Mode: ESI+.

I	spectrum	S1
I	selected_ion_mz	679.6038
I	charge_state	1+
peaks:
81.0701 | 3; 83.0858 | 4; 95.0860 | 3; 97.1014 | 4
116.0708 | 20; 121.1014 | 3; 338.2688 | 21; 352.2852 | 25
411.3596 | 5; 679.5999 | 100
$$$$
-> Fragments with one fitting formula: 121.1014 C9H13+, 116.0708 C5H10NO2+, 97.1014 C7H13+, 95.0860 C7H11+, 83.0858 C6H11+, 81.0701 C6H9+. tR 11.5 min.

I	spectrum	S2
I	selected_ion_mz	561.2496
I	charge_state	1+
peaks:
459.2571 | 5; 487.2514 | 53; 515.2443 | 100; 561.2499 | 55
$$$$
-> Ion formula probably C34H33N4O4+. tR 11.6 min.
Peaks:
487.2514 C32H31N4O+ loss of C2H2O3
515.2443 C33H31N4O2+ loss of CH2O2
561.2499 C34H33N4O4+ precursor

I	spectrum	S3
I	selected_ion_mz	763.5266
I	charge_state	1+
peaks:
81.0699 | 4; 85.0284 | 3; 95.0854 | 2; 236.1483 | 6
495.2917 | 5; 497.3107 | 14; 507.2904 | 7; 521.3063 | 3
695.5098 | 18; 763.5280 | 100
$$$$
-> Fragments with one fitting formula: 95.0854 C7H11+, 85.0284 C4H5O2+, 81.0699 C6H9+. tR 11.7 min.

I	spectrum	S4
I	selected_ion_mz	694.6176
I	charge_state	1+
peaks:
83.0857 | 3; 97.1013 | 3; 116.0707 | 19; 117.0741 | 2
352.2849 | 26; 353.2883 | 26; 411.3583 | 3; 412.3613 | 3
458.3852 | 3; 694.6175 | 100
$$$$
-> Ion formula probably C42H81N2O5+. What was isolated is the M+1 isotope of that ion. tR 11.7 min.

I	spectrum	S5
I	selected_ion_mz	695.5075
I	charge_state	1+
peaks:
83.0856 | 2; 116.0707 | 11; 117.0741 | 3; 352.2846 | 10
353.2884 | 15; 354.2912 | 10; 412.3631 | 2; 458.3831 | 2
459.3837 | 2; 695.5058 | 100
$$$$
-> Fragments with one fitting formula: 116.0707 C5H10NO2+, 83.0856 C6H11+. tR 11.7 min.

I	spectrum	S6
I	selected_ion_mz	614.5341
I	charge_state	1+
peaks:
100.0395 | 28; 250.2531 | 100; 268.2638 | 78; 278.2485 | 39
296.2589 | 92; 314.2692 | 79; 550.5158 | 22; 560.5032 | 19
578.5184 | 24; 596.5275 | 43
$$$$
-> A weak lead: Cer 36:1;O5, C36H71NO6, [M+H]+. tR 11.8 min.
Peaks:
100.0395 C4H6NO2+
250.2531 C17H32N+
268.2638 C17H34NO+
278.2485 C18H32NO+
296.2589 C18H34NO2+
314.2692 C18H36NO3+
560.5032 C36H66NO3+ loss of 3 H2O
596.5275 C36H70NO5+ loss of H2O

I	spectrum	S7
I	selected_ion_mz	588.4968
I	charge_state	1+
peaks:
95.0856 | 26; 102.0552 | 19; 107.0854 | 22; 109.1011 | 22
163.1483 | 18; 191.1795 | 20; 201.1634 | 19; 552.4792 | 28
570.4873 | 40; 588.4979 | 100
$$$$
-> Likely formula C37H65NO4 ([M+H]+, ion C37H66NO4+). Class: Prenol lipids. tR 11.9 min.
Chance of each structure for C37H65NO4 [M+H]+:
CC(=O)NCC(O)C(O)C(O)CCC(C)C1CCC2(C)C1CCC1(C)C2CCC2C3(C)CCCC(C)(C)C3CCC21C (in silico): 0.15
CC(=O)OC(CN)C(O)C(O)CCC(C)C1CCC2(C)C1CCC1(C)C2CCC2C3(C)CCCC(C)(C)C3CCC21C: 0.07
not listed: 0.78
Peaks:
95.0856 C7H11+
102.0552 C4H8NO2+
107.0854 C8H11+
109.1011 C8H13+
163.1483 C12H19+
191.1795 C14H23+
201.1634 C15H21+
552.4792 C37H62NO2+ loss of 2 H2O
570.4873 C37H64NO3+ loss of H2O
588.4979 C37H66NO4+ precursor

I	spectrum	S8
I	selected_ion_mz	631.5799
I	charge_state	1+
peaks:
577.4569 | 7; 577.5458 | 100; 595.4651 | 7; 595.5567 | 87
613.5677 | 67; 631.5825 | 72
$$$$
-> Precursor loses H2O to 613.5677, 2 H2O to 595.5567, 3 H2O to 577.5458. Ranked ion formulas (unconfirmed): C40H75N2O3+, score 0.51; C38H80O4P+, score 0.33. If right, neutral C40H74N2O3, [M+H]+. Under C40H75N2O3+: fragments: 613.5677 C40H73N2O2+, 595.5567 C40H71N2O+, 577.5458 C40H69N2+. tR 11.9 min.

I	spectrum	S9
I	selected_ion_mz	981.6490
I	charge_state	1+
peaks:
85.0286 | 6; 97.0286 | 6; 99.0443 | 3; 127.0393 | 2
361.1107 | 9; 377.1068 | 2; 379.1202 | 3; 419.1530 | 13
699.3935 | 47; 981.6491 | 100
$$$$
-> Fragments with one fitting formula: 99.0443 C5H7O2+, 97.0286 C5H5O2+, 85.0286 C4H5O2+. tR 12.0 min.

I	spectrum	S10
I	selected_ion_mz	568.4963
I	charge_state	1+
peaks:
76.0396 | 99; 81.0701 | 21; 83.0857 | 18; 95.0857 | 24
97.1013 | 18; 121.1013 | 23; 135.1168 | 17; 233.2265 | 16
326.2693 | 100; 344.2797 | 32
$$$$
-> Tentatively CC(C)CCCCCCCCCCCC(=O)OC(CCCCCCCCCCCC(C)C)CC(=O)NCC(=O)O or a related isomer (C34H65NO5, [M+H]+). tR 12.0 min.
Chance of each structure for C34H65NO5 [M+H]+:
CC(C)CCCCCCCCCCCC(=O)OC(CCCCCCCCCCCC(C)C)CC(=O)NCC(=O)O: 0.30
not listed: 0.70
Peaks:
76.0396 C2H6NO2+
81.0701 C6H9+
83.0857 C6H11+
95.0857 C7H11+
97.1013 C7H13+
121.1013 C9H13+
135.1168 C10H15+
233.2265 C17H29+
326.2693 C19H36NO3+
344.2797 C19H38NO4+

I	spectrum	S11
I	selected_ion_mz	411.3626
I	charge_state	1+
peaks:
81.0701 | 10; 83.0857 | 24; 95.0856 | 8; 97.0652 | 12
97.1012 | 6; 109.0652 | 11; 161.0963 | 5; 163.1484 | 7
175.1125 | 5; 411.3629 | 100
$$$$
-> Likely formula C29H46O ([M+H]+, ion C29H47O+). Class: Steroids and steroid derivatives. tR 12.1 min.
Chance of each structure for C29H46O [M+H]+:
Stigmasta-4,22-dien-3-one, CCC(C=CC(C)C1CCC2C3CCC4=CC(=O)CCC4(C)C3CCC12C)C(C)C: 0.49
not listed: 0.51
Peaks:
81.0701 C6H9+
83.0857 C6H11+
95.0856 C7H11+
97.0652 C6H9O+
97.1012 C7H13+
109.0652 C7H9O+
161.0963 C11H13O+
163.1484 C12H19+
175.1125 C12H15O+
411.3629 C29H47O+ precursor

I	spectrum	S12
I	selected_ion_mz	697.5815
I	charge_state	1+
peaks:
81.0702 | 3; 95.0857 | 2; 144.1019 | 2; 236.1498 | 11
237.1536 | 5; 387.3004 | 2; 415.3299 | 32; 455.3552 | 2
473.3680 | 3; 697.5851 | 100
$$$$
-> Fragments with one fitting formula: 95.0857 C7H11+, 81.0702 C6H9+. tR 12.1 min.

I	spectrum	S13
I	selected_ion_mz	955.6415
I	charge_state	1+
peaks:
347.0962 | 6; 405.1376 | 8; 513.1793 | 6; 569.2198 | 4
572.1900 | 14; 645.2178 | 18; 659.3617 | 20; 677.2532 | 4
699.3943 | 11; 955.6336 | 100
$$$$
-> No annotation. tR 12.3 min.

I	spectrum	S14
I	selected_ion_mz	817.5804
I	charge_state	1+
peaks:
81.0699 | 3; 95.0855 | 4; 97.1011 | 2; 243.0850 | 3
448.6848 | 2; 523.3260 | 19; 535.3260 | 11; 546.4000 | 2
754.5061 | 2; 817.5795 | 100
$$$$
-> Fragments with one fitting formula: 97.1011 C7H13+, 95.0855 C7H11+, 81.0699 C6H9+. tR 12.3 min.

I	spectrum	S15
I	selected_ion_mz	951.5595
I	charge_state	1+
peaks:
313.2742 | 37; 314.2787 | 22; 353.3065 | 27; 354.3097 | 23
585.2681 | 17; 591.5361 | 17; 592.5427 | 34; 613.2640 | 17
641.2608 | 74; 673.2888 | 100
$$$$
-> Unassigned. tR 12.3 min.

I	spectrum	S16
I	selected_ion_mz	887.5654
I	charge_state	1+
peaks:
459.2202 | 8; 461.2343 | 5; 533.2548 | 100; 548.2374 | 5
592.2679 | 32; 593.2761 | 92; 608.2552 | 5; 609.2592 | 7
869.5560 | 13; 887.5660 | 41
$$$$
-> Ion formula probably C55H75N4O6+. tR 12.5 min.
Peaks:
533.2548 C33H33N4O3+
592.2679 C37H38NO6+
593.2761 C35H37N4O5+
869.5560 C55H73N4O5+ loss of H2O
887.5660 C55H75N4O6+ precursor

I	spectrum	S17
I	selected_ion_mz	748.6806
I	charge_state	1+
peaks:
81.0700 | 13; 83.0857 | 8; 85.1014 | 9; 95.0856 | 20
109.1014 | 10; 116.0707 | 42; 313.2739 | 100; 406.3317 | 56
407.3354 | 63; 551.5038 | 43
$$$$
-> Fragments with one fitting formula: 116.0707 C5H10NO2+, 109.1014 C8H13+, 95.0856 C7H11+, 85.1014 C6H13+, 83.0857 C6H11+, 81.0700 C6H9+. tR 12.6 min.

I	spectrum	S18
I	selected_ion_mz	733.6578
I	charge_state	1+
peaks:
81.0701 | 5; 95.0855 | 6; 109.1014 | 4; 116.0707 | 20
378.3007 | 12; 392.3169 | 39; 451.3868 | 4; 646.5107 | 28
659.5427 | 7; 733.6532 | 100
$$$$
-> Fragments with one fitting formula: 116.0707 C5H10NO2+, 109.1014 C8H13+, 95.0855 C7H11+, 81.0701 C6H9+. tR 12.7 min.

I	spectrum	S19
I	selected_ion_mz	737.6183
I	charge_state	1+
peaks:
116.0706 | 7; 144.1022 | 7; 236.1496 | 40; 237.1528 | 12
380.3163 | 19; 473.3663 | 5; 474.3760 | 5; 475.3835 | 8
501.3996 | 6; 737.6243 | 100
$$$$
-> Fragments with one fitting formula: 144.1022 C7H14NO2+, 116.0706 C5H10NO2+. tR 12.7 min.

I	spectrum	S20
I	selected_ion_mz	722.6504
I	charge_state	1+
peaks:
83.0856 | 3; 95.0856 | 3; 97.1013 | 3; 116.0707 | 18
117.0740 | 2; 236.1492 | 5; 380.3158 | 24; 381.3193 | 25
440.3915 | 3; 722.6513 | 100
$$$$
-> Fragments with one fitting formula: 116.0707 C5H10NO2+, 97.1013 C7H13+, 95.0856 C7H11+, 83.0856 C6H11+. tR 12.7 min.

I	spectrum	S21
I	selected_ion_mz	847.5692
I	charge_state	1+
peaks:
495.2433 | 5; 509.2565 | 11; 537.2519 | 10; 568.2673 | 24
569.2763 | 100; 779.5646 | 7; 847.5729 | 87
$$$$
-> Ion formula probably C53H75N4O5+. A better scan would help confirm this. tR 12.8 min.
Peaks:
509.2565 C31H33N4O3+
537.2519 C32H33N4O4+
568.2673 C33H36N4O5+•
569.2763 C33H37N4O5+
847.5729 C53H75N4O5+ precursor

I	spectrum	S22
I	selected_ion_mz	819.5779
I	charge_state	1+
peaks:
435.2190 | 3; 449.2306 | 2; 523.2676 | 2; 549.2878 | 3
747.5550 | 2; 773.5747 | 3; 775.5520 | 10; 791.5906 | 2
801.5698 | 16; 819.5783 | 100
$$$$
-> Precursor loses H2O to 801.5698, CH2O2 to 773.5747. tR 12.8 min.

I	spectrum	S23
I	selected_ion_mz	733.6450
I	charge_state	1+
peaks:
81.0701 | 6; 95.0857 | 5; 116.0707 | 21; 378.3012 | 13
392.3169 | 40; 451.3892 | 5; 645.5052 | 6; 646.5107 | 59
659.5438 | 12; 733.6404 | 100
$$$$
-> Fragments with one fitting formula: 116.0707 C5H10NO2+, 95.0857 C7H11+, 81.0701 C6H9+. tR 12.8 min.

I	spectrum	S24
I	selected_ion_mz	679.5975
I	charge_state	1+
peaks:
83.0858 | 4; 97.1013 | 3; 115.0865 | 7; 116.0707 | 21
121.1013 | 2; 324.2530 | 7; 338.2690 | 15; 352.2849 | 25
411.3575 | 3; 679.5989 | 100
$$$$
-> Ion formula probably C41H79N2O5+. tR 12.8 min.
Chance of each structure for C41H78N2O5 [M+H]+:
CCCCCCCCC=CCCCCCCCC(=O)OC(CCCCCCCCC)CCCCCCCC(=O)NC(CCCN)C(=O)O: 0.13
CCCCCCCCC=CCCCCCCCC(=O)OC(CCCCCCCCCCCCCCC)CC(=O)NC(CCCN)C(=O)O (in silico): 0.04
not listed: 0.83
Peaks:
83.0858 C6H11+
97.1013 C7H13+
115.0865 C5H11N2O+
116.0707 C5H10NO2+
121.1013 C9H13+
324.2530 C19H34NO3+
338.2690 C20H36NO3+
352.2849 C21H38NO3+
411.3575 C24H47N2O3+
679.5989 C41H79N2O5+ precursor

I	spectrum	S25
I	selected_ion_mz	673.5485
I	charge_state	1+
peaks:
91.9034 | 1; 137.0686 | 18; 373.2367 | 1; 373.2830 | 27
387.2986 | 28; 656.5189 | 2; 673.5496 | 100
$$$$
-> Likely formula C39H74N2O5 ([M+Na]+, ion C39H74N2NaO5+). Another ion of the same compound would help confirm this. tR 12.8 min.
Peaks:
137.0686 C5H10N2NaO+
373.2367 C21H34NaO4+
373.2830 C21H38N2NaO2+
387.2986 C22H40N2NaO2+
673.5496 C39H74N2NaO5+ precursor

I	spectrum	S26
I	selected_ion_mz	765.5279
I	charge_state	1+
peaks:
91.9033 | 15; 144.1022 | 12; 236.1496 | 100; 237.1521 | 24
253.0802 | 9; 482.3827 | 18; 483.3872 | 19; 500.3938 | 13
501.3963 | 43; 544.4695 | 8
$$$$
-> Fragments with one fitting formula: 144.1022 C7H14NO2+. tR 13.0 min.

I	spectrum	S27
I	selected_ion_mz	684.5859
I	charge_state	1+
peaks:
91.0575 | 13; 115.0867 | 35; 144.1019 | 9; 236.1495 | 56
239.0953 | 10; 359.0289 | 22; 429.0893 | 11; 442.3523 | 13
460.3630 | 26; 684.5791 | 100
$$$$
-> Fragments with one fitting formula: 115.0867 C5H11N2O+. tR 13.0 min.

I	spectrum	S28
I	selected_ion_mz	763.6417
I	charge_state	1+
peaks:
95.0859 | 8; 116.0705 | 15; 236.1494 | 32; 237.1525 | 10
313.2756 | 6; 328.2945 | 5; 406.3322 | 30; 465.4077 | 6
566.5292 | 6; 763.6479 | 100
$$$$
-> Fragments with one fitting formula: 116.0705 C5H10NO2+, 95.0859 C7H11+. tR 13.0 min.

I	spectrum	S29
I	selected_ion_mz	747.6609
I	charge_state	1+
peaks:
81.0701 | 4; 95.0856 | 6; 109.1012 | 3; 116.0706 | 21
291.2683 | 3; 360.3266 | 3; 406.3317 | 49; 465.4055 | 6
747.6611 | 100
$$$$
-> Fragments with one fitting formula: 116.0706 C5H10NO2+, 109.1012 C8H13+, 95.0856 C7H11+, 81.0701 C6H9+. Ranked ion formulas (unconfirmed): C46H87N2O5+, score 0.30. tR 13.0 min.

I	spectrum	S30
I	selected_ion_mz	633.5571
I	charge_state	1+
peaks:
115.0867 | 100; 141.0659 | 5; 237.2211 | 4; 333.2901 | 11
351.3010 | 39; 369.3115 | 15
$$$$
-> Likely formula C39H72N2O4 ([M+H]+, ion C39H73N2O4+). Class: Carboxylic acids and derivatives. tR 13.0 min.
Chance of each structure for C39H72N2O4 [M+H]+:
CCCCCCCCC=CCCCCCCCC(=O)OC(CCCCCCCCCCCCC)CC(=O)NC1CCCNC1=O (in silico): 0.21
not listed: 0.79
Peaks:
115.0867 C5H11N2O+
141.0659 C6H9N2O2+
237.2211 C16H29O+
333.2901 C21H37N2O+
351.3010 C21H39N2O2+
369.3115 C21H41N2O3+

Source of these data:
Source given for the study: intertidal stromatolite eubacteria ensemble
Instrument: Q Exactive
Preparation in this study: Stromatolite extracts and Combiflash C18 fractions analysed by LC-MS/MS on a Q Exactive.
Material: stromatolite
Setting: intertidal pool
Flag: 3
Study: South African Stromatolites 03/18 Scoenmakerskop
